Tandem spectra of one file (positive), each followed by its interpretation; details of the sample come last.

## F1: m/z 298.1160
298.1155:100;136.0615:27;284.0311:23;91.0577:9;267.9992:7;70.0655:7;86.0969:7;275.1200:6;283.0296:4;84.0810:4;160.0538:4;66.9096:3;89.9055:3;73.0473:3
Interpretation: Composition C14H17N3NaO3+; not identified further. Another ion of the same compound would help confirm this. Eluted at 0.8 min.

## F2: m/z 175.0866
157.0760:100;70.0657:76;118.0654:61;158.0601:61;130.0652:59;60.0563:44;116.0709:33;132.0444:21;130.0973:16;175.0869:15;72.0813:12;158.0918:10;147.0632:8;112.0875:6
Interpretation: Tentatively 2-amino-1-(1H-indol-3-yl)ethanone, NCC(=O)c1c[nH]c2ccccc12 (C10H10N2O, [M+H]+). Eluted at 0.5 min.
Peak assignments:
- 70.0657: C4H8N+
- 118.0654: C8H8N+ (loss of C2H3NO)
- 130.0652: C9H8N+ (loss of CH3NO)
- 132.0444: C8H6NO+ (loss of C2H5N)
- 157.0760: C10H9N2+ (loss of H2O)
- 158.0601: C10H8NO+ (loss of NH3)
- 175.0869: precursor
Possible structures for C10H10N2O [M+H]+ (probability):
- 2-amino-1-(1H-indol-3-yl)ethanone, NCC(=O)c1c[nH]c2ccccc12 (67%)
- not listed (33%)

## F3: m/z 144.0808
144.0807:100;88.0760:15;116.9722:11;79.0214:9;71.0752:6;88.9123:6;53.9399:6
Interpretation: Composition C10H10N+; not identified further. A better scan would help confirm this. Eluted at 1.0 min.

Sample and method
The study covers: Botrytis cinerea, Bacillus subtilis
Mass spectrometer: Q Exactive HF
This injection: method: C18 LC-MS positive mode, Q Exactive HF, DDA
Title: Botrytis-Bacillus - Interaction
Accession: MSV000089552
